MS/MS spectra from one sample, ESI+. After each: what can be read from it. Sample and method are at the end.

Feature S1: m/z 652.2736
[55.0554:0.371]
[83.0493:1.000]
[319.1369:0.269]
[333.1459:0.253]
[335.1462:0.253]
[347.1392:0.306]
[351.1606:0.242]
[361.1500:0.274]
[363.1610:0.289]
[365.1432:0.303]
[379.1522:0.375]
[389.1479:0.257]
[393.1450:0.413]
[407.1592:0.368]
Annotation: By mass alone: 83.0493 C5H7O+. RT = 985 s

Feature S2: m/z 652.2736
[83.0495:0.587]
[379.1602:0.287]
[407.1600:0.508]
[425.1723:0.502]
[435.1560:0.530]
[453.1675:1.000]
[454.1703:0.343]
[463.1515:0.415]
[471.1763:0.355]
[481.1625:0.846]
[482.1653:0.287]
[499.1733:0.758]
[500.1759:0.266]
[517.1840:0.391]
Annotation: Best ion formula, uncertain: C36H38N5O7+. RT = 986 s.
Peak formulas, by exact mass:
m/z 517.1840 C31H25N4O4+
m/z 499.1733 C30H27O7+
m/z 481.1625 C30H25O6+
m/z 463.1515 C30H23O5+
m/z 453.1675 C29H25O5+
m/z 379.1602 C17H23N4O6+
m/z 83.0495 C5H7O+

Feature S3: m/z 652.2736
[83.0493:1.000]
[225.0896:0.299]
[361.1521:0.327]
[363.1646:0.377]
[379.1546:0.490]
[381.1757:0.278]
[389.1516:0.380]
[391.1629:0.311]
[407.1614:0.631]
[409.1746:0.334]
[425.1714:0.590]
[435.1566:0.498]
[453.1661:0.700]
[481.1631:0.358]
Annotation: Best ion formula, uncertain: C36H38N5O7+. RT = 986 s.
Peak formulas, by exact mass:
m/z 481.1631 C30H25O6+
m/z 435.1566 C29H23O4+
m/z 407.1614 C28H23O3+
m/z 391.1629 C23H23N2O4+
m/z 389.1516 C28H21O2+
m/z 381.1757 C17H25N4O6+
m/z 363.1646 C17H23N4O5+
m/z 361.1521 C22H21N2O3+
m/z 83.0493 C5H7O+

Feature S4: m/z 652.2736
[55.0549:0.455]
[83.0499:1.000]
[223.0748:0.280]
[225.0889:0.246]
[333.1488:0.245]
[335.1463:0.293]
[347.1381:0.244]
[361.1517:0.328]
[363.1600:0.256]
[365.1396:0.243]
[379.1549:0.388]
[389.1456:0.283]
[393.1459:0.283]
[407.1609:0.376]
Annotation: By mass alone: 83.0499 C5H7O+, 55.0549 C4H7+. RT = 986 s

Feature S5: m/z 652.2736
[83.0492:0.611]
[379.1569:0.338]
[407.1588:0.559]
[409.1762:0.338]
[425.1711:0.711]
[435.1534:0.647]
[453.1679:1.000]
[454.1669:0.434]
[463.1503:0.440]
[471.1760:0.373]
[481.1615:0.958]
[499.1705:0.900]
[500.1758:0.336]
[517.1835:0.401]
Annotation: Best ion formula, uncertain: C36H38N5O7+. RT = 996 s.
Peak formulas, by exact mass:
m/z 517.1835 C31H25N4O4+
m/z 499.1705 C30H27O7+
m/z 481.1615 C30H25O6+
m/z 454.1669 C22H24N5O6+
m/z 453.1679 C29H25O5+
m/z 435.1534 C24H23N2O6+
m/z 407.1588 C23H23N2O5+
m/z 379.1569 C17H23N4O6+
m/z 83.0492 C5H7O+

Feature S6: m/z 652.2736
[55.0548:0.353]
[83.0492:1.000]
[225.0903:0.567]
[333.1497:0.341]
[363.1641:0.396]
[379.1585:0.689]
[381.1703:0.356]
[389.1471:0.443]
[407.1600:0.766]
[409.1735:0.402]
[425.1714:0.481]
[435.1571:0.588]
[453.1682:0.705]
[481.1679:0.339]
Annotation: Best ion formula, uncertain: C36H38N5O7+. RT = 997 s.
Peak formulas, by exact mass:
m/z 481.1679 C24H25N4O7+
m/z 453.1682 C29H25O5+
m/z 435.1571 C29H23O4+
m/z 409.1735 C23H25N2O5+
m/z 389.1471 C23H21N2O4+
m/z 379.1585 C17H23N4O6+
m/z 363.1641 C17H23N4O5+
m/z 83.0492 C5H7O+
m/z 55.0548 C4H7+

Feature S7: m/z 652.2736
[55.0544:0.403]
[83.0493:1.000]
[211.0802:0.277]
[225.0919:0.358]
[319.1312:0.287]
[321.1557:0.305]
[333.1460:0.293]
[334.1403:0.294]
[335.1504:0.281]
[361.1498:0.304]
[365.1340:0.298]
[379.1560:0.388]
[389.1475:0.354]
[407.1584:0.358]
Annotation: By mass alone: 55.0544 C4H7+. RT = 997 s

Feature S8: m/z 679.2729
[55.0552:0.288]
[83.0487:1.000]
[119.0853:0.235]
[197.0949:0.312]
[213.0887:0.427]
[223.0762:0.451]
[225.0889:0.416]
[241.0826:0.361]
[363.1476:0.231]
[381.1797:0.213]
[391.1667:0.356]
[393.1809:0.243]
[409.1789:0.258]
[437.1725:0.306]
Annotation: C37H43O12+; most likely C37H42O12 as [M+H]+. No structure assigned. RT = 998 s.
Peak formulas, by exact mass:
m/z 437.1725 C29H25O4+
m/z 409.1789 C28H25O3+
m/z 393.1809 C28H25O2+
m/z 391.1667 C28H23O2+
m/z 363.1476 C12H27O12+
m/z 213.0887 C14H13O2+
m/z 197.0949 C14H13O+
m/z 119.0853 C9H11+
m/z 83.0487 C5H7O+
m/z 55.0552 C4H7+

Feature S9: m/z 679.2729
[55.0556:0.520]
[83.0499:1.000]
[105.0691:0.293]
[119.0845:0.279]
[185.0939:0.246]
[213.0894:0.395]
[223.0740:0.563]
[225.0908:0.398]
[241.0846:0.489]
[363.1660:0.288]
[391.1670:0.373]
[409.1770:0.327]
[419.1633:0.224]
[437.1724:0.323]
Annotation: C37H43O12+; most likely C37H42O12 as [M+H]+. No structure assigned. RT = 1000 s.
Peak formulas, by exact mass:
m/z 437.1724 C29H25O4+
m/z 409.1770 C28H25O3+
m/z 391.1670 C28H23O2+
m/z 363.1660 C16H27O9+
m/z 241.0846 C15H13O3+
m/z 223.0740 C15H11O2+
m/z 213.0894 C14H13O2+
m/z 185.0939 C13H13O+
m/z 119.0845 C9H11+
m/z 105.0691 C8H9+
m/z 83.0499 C5H7O+

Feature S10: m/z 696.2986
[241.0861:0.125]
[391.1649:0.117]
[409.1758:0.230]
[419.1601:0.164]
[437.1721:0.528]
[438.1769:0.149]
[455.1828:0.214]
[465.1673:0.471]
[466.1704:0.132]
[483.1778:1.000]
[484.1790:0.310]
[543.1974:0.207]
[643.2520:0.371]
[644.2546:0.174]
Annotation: Ion formula C37H46NO12+; adduct and structure open. RT = 1000 s

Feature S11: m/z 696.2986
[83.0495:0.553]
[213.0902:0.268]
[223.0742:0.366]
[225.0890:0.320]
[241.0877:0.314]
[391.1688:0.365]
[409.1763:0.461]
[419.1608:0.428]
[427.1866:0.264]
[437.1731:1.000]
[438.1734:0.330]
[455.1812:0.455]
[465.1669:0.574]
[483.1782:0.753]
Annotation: Ion formula C37H46NO12+; adduct and structure open. RT = 1000 s.
Peak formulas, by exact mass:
m/z 455.1812 C29H27O5+
m/z 438.1734 C21H28NO9+
m/z 427.1866 C28H27O4+
m/z 409.1763 C28H25O3+
m/z 241.0877 C18H11N+•
m/z 223.0742 C15H11O2+
m/z 213.0902 C14H13O2+
m/z 83.0495 C5H7O+

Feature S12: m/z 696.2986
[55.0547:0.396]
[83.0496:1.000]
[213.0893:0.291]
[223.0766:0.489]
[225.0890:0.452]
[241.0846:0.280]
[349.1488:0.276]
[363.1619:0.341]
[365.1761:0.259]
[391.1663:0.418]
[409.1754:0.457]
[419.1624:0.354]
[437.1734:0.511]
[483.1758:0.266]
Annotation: Best ion formula, uncertain: C37H46NO12+. RT = 1001 s.
Peak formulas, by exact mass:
m/z 409.1754 C28H25O3+
m/z 363.1619 C16H27O9+
m/z 349.1488 C15H25O9+
m/z 241.0846 C15H13O3+
m/z 213.0893 C14H13O2+
m/z 83.0496 C5H7O+
m/z 55.0547 C4H7+

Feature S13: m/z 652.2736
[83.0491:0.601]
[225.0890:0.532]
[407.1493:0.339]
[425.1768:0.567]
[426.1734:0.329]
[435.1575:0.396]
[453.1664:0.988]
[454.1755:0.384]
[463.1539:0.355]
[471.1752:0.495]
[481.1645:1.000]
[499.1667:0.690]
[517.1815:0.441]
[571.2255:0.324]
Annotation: Best ion formula, uncertain: C35H42NO11+. RT = 1001 s.
Peak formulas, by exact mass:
m/z 571.2255 C34H35O8+
m/z 517.1815 C30H29O8+
m/z 481.1645 C23H29O11+
m/z 471.1752 C29H27O6+
m/z 463.1539 C23H27O10+
m/z 454.1755 C29H26O5+•
m/z 426.1734 C20H28NO9+
m/z 425.1768 C21H29O9+
m/z 407.1493 C24H23O6+
m/z 83.0491 C5H7O+

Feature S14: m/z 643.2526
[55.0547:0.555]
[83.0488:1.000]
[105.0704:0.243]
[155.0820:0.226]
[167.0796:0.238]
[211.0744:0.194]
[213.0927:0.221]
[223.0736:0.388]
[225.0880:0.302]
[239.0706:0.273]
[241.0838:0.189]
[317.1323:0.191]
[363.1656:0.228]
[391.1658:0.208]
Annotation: By mass alone: 105.0704 C8H9+, 55.0547 C4H7+. RT = 1003 s

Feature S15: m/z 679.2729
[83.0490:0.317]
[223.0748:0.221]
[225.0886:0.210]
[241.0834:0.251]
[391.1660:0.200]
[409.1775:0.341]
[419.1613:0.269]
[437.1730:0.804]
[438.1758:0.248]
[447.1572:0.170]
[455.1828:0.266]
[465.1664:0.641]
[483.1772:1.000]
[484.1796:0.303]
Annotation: Tentatively Sarcandrolide D, CC=C(C)C(=O)OCC1(O)C2CC2C2(C)C3CC4(O)C5=C(C6=C(C)C(=O)OC6(O)C(O)C5(C)C5CC54)C34OC(=O)C(COC(C)=O)=C4CC12 or a related isomer (C37H42O12, [M+H]+). RT = 1004 s.
Possible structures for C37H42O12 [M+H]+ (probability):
Sarcandrolide D, CC=C(C)C(=O)OCC1(O)C2CC2C2(C)C3CC4(O)C5=C(C6=C(C)C(=O)OC6(O)C(O)C5(C)C5CC54)C34OC(=O)C(COC(C)=O)=C4CC12 0.10
none of these 0.90
Peak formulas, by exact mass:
m/z 483.1772 C30H27O6+
m/z 455.1828 C29H27O5+
m/z 437.1730 C29H25O4+
m/z 409.1775 C28H25O3+
m/z 391.1660 C28H23O2+
m/z 241.0834 C15H13O3+
m/z 223.0748 C15H11O2+
m/z 83.0490 C5H7O+

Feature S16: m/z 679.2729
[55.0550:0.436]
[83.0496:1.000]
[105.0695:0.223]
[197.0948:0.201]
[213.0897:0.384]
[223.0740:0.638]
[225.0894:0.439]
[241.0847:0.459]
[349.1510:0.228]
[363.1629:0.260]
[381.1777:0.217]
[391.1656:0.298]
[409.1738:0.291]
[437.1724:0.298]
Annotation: C37H43O12+; most likely C37H42O12 as [M+H]+. No structure assigned. Class: Prenol lipids. RT = 1004 s.
Peak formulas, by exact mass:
m/z 437.1724 C29H25O4+
m/z 391.1656 C28H23O2+
m/z 363.1629 C16H27O9+
m/z 241.0847 C15H13O3+
m/z 223.0740 C15H11O2+
m/z 213.0897 C14H13O2+
m/z 197.0948 C14H13O+
m/z 105.0695 C8H9+
m/z 83.0496 C5H7O+
m/z 55.0550 C4H7+

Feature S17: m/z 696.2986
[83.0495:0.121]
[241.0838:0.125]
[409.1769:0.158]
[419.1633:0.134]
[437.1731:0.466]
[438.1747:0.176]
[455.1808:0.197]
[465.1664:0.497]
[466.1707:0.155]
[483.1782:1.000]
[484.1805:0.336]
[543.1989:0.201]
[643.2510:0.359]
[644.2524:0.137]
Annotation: Ion formula C37H46NO12+; adduct and structure open. RT = 1005 s

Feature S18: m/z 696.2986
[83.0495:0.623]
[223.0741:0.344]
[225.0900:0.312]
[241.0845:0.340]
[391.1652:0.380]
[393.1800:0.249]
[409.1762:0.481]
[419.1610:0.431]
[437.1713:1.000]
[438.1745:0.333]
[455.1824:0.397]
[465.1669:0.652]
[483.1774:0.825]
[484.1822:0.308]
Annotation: Ion formula C37H46NO12+; adduct and structure open. RT = 1005 s.
Peak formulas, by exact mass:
m/z 455.1824 C29H27O5+
m/z 409.1762 C28H25O3+
m/z 393.1800 C28H25O2+
m/z 241.0845 C15H13O3+
m/z 223.0741 C15H11O2+
m/z 83.0495 C5H7O+

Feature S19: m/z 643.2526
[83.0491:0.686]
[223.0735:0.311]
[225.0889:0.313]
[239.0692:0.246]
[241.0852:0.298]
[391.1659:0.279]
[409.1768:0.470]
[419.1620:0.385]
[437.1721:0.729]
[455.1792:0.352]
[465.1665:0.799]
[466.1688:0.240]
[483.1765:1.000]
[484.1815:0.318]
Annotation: Unknown. RT = 1006 s

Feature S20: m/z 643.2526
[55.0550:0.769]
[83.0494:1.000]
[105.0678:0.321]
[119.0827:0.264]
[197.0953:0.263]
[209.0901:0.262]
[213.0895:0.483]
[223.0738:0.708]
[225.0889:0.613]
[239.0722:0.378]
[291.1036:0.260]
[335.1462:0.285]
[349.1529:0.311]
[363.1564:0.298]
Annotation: By mass alone: 83.0494 C5H7O+, 55.0550 C4H7+. RT = 1006 s

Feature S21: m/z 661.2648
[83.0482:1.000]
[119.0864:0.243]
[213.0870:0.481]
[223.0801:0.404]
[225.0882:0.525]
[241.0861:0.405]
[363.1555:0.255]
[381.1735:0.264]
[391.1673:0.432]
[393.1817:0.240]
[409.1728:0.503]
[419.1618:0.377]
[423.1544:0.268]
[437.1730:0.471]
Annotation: Best ion formula, uncertain: C37H41O11+. Another ion of the same compound would help confirm this. RT = 1007 s.
Peak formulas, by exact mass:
m/z 437.1730 C29H25O4+
m/z 423.1544 C28H23O4+
m/z 419.1618 C29H23O3+
m/z 393.1817 C28H25O2+
m/z 391.1673 C28H23O2+
m/z 381.1735 C16H29O10+
m/z 363.1555 C23H23O4+
m/z 241.0861 C15H13O3+
m/z 223.0801 C8H15O7+
m/z 83.0482 C5H7O+

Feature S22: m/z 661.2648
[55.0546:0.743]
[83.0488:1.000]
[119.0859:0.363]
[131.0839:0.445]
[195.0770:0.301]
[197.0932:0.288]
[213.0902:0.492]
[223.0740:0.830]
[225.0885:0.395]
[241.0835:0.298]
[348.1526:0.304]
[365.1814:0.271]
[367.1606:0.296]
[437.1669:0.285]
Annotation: Best ion formula, uncertain: C37H41O11+. Another ion of the same compound would help confirm this. RT = 1007 s.
Peak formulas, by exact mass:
m/z 367.1606 C15H27O10+
m/z 365.1814 C16H29O9+
m/z 348.1526 C19H24O6+•
m/z 241.0835 C15H13O3+
m/z 223.0740 C15H11O2+
m/z 213.0902 C14H13O2+
m/z 131.0839 C10H11+
m/z 119.0859 C9H11+
m/z 83.0488 C5H7O+
m/z 55.0546 C4H7+

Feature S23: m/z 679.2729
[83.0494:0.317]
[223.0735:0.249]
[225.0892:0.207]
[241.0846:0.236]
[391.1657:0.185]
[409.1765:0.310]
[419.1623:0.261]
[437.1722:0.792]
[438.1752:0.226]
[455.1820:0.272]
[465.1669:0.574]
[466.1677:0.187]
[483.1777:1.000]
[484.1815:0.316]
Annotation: Tentatively Sarcandrolide D, CC=C(C)C(=O)OCC1(O)C2CC2C2(C)C3CC4(O)C5=C(C6=C(C)C(=O)OC6(O)C(O)C5(C)C5CC54)C34OC(=O)C(COC(C)=O)=C4CC12 or a related isomer (C37H42O12, [M+H]+). RT = 1008 s.
Possible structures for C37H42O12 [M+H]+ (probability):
Sarcandrolide D, CC=C(C)C(=O)OCC1(O)C2CC2C2(C)C3CC4(O)C5=C(C6=C(C)C(=O)OC6(O)C(O)C5(C)C5CC54)C34OC(=O)C(COC(C)=O)=C4CC12 0.10
none of these 0.90
Peak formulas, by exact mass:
m/z 483.1777 C30H27O6+
m/z 455.1820 C29H27O5+
m/z 437.1722 C29H25O4+
m/z 409.1765 C28H25O3+
m/z 391.1657 C28H23O2+
m/z 241.0846 C15H13O3+
m/z 223.0735 C15H11O2+
m/z 83.0494 C5H7O+

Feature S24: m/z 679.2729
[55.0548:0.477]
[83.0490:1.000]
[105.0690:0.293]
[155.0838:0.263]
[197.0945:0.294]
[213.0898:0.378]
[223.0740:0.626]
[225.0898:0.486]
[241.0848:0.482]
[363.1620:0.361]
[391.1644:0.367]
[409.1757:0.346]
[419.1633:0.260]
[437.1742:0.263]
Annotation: C37H43O12+; most likely C37H42O12 as [M+H]+. No structure assigned. RT = 1009 s.
Peak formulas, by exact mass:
m/z 437.1742 C29H25O4+
m/z 409.1757 C28H25O3+
m/z 391.1644 C28H23O2+
m/z 363.1620 C16H27O9+
m/z 241.0848 C15H13O3+
m/z 223.0740 C15H11O2+
m/z 213.0898 C14H13O2+
m/z 197.0945 C14H13O+
m/z 155.0838 C12H11+
m/z 105.0690 C8H9+
m/z 83.0490 C5H7O+
m/z 55.0548 C4H7+

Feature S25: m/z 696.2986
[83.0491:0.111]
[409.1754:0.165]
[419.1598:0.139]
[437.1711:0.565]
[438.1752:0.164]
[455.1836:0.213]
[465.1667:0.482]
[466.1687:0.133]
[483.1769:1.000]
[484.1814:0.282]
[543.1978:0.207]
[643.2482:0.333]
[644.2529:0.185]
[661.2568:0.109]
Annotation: Ion formula C37H46NO12+; adduct and structure open. RT = 1009 s

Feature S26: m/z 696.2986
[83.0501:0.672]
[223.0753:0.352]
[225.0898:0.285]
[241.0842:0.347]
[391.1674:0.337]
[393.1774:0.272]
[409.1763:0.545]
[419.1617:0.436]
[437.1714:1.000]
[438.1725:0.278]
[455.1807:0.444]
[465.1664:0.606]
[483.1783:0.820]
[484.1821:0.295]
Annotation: Ion formula C37H46NO12+; adduct and structure open. RT = 1010 s

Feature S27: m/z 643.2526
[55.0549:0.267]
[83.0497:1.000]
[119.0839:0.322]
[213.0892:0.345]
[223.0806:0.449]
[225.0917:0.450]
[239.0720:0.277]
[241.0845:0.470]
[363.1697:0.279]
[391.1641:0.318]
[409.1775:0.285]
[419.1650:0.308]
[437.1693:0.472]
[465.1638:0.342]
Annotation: By mass alone: 83.0497 C5H7O+, 55.0549 C4H7+. RT = 1011 s

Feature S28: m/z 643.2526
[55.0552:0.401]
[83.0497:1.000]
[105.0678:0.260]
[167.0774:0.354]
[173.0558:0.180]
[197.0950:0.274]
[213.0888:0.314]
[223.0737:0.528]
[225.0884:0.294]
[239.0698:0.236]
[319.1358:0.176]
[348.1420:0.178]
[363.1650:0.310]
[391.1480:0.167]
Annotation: By mass alone: 83.0497 C5H7O+, 55.0552 C4H7+. RT = 1011 s

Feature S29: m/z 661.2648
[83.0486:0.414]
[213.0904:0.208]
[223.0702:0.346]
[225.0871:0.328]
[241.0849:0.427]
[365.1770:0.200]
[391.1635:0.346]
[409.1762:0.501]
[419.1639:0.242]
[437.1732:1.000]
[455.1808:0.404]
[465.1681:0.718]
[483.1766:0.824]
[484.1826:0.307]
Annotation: Tentative formulas, best first: C41H38N2NaO5+ (score 0.27, explains 100%). RT = 1012 s

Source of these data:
Source: Sarcandra hainanensis
Acquired on: 6520B Q-TOF LC/MS
Preparation in this study: Plant extract analysed by UPLC-MS/MS on an Agilent 6520B Q-TOF in positive mode, with separate acquisitions for precursor ranges 200-400, 400-600 and 600-1000.
Run details: material: plant extract
Dataset: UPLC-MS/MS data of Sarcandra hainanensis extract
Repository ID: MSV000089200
